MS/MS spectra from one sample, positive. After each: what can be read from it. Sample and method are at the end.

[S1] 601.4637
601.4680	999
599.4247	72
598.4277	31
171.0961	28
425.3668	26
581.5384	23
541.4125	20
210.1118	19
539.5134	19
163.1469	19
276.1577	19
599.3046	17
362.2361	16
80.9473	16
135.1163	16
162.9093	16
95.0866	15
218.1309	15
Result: By mass alone: 135.1163 C10H15+. Retention 8.3 min.

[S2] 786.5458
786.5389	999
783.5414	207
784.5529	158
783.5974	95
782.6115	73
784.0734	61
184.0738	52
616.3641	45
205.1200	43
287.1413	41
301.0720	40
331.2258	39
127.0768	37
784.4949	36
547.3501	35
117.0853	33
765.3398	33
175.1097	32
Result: Best ion formula, uncertain: C46H77NO7P+. This scan alone may not settle the call. Retention 8.3 min.

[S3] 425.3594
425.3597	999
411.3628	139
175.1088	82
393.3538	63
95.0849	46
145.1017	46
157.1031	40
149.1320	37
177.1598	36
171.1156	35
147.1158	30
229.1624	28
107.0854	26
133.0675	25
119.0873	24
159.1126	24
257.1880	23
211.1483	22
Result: Composition C24H50NaO4+; not identified further. Another ion of the same compound would help confirm this. Retention 8.4 min.

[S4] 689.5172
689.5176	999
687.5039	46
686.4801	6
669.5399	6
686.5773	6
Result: Likely inorganic or metal-containing ion. Retention 8.3 min.

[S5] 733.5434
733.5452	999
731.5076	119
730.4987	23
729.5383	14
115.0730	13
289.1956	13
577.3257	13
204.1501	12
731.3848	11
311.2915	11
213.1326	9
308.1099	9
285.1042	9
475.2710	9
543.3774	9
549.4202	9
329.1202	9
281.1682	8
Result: Best ion formula, uncertain: C38H78NaO11+. Another ion of the same compound would help confirm this. Retention 8.3 min.

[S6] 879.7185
451.3536	999	C29H48NaO2+
452.3582	321
877.5989	92
469.3622	78	C29H50NaO3+
879.7057	72
875.6499	60
875.6038	57
876.6135	55
451.4186	40
453.3613	39
492.3816	39
876.2789	37
429.3765	35
736.4009	35
156.1527	34
447.3012	33
877.0612	32
167.0675	28
Result: Best ion formula, uncertain: C58H96NaO4+. This scan alone may not settle the call. Retention 8.4 min.

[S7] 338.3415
338.3409	999	C22H44NO+ precursor
321.3137	223	C22H41O+ (loss of NH3)
83.0856	109	C6H11+
128.1073	73	C7H14NO+
95.0861	71	C7H11+
125.1329	68	C9H17+
121.0972	67
170.1548	66
303.3003	65
97.1017	64	C7H13+
109.1014	60	C8H13+
100.0760	54	C5H10NO+
322.3109	54	C21H40NO+ (loss of CH4)
81.0678	48
114.0905	48	C6H12NO+
125.0946	46
184.1698	38	C11H22NO+
303.3253	36
Result: Likely formula C22H43NO ([M+H]+, ion C22H44NO+). Retention 8.2 min.

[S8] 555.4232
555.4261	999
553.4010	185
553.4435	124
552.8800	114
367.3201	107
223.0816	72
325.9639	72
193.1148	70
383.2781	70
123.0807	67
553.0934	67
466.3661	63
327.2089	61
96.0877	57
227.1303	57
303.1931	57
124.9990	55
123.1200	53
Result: By mass alone: 123.0807 C8H11O+. Retention 8.5 min.

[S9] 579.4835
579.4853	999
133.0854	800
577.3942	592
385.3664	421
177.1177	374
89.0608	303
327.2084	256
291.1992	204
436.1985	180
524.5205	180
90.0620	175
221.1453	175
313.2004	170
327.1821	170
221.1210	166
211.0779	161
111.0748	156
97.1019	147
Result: By mass alone: 133.0854 C6H13O3+. Possible markers: 133.0854 (polyethylene glycol unit). Retention 8.3 min.

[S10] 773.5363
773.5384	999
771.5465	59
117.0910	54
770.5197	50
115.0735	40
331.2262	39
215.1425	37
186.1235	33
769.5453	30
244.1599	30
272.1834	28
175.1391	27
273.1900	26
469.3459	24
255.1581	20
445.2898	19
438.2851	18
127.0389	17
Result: By mass alone: 127.0389 C6H7O3+, 117.0910 C6H13O2+. Retention 8.4 min.

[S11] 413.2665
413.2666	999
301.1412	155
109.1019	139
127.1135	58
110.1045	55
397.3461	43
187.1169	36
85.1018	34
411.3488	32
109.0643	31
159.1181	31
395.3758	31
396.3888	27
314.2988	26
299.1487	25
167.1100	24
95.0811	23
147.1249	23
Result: Best ion formula, uncertain: C24H38NaO4+. Retention 8.2 min.

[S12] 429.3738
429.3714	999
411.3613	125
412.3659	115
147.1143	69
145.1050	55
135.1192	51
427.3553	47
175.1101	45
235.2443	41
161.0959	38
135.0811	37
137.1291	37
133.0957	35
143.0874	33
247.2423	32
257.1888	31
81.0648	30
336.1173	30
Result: Best ion formula, uncertain: C29H49O2+. Retention 8.3 min.

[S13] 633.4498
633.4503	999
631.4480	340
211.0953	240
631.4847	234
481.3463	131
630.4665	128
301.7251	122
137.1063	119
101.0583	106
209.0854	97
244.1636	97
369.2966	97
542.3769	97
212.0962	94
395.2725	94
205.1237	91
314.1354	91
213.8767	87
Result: Best ion formula, uncertain: C39H62NaO5+. Another ion of the same compound would help confirm this. Retention 8.6 min.

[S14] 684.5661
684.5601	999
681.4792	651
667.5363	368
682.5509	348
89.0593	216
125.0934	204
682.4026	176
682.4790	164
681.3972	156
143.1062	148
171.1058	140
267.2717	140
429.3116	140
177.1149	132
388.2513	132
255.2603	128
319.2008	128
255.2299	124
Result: Precursor loses NH3 to 667.5363. By mass alone: 143.1062 C8H15O2+, 89.0593 C4H9O2+. Possible markers: 89.0593 (polyethylene glycol unit). Retention 8.3 min.

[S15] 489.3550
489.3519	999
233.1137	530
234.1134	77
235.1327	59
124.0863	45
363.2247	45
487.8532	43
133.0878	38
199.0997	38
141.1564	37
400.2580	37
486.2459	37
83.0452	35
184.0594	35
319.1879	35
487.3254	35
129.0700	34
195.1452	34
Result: By mass alone: 129.0700 C10H9+, 124.0863 C6H10N3+. Retention 8.2 min.

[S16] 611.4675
423.3629	999	C30H47O+
424.3658	316
425.3783	71	C30H49O+
609.4674	71
133.0998	35
144.0747	34
231.1477	34
85.0999	33
381.3603	32
261.2245	30
85.0640	29
199.1140	29
313.2503	29
355.2976	29
609.0878	29
267.9474	28
279.7085	28
414.4507	28
Result: Best ion formula, uncertain: C39H63O5+. Retention 8.6 min.

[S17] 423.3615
423.3596	999	C30H47O+ precursor
327.2674	683	C23H35O+ (loss of C7H12)
121.1020	254
339.2645	210
219.1737	206	C15H23O+
119.0852	194	C9H11+
95.0855	184	C7H11+
135.1166	172	C10H15+
201.1650	171
137.1308	146
231.1743	142	C16H23O+
109.1015	135	C8H13+
217.1919	133
159.1183	130
147.1167	122	C11H15+
133.0991	115
203.1774	108
340.2645	91
Result: Composition C30H47O+; not identified further. This scan alone may not settle the call. Retention 8.2 min.

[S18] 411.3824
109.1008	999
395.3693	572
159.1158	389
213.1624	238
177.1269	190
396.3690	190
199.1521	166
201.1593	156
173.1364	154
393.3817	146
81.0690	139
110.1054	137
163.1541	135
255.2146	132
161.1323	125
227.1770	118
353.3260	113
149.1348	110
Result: Composition C26H51O3+; not identified further. This scan alone may not settle the call. Retention 8.2 min.

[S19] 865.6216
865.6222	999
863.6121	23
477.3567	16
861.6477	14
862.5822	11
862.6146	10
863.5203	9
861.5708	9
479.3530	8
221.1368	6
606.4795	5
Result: Best ion formula, uncertain: C44H90NaO14+. Another ion of the same compound would help confirm this. Retention 8.2 min.

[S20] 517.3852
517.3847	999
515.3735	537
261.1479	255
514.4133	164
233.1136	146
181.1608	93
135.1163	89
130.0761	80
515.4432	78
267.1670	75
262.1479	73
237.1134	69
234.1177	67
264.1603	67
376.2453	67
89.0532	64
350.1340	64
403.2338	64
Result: By mass alone: 135.1163 C10H15+. Retention 8.3 min.

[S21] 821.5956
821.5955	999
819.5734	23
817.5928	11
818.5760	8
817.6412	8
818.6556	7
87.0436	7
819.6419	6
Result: Best ion formula, uncertain: C42H86NaO13+. Another ion of the same compound would help confirm this. Retention 8.2 min.

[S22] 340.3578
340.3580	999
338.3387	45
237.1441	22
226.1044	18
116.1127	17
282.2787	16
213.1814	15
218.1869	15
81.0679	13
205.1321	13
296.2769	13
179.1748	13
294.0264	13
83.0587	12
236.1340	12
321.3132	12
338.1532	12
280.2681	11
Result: Composition C22H46NO+; not identified further. This scan alone may not settle the call. Retention 8.5 min.

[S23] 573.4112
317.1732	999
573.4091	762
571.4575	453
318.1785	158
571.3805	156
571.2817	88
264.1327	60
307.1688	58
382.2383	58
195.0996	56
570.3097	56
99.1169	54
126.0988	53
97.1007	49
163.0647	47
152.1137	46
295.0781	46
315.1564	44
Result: Best ion formula, uncertain: C33H58NaO6+. This scan alone may not settle the call. Retention 8.5 min.

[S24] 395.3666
395.3665	999	C29H47+ precursor
145.1003	207	C11H13+
159.1169	145	C12H15+
147.1163	110	C11H15+
109.1005	96	C8H13+
81.0698	91	C6H9+
133.1017	79	C10H13+
95.0863	59
393.2985	57
247.2392	49
111.1171	47	C8H15+
199.1476	46	C15H19+
187.1508	44
285.2658	40
91.0533	39	C7H7+
201.1653	39
255.2106	37	C19H27+
107.0852	36	C8H11+
Result: Best ion formula, uncertain: C29H47+. Retention 8.2 min.

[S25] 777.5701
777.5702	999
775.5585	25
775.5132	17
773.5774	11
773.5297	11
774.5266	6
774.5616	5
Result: Composition C40H82NaO12+; not identified further. Another ion of the same compound would help confirm this. Retention 8.2 min.
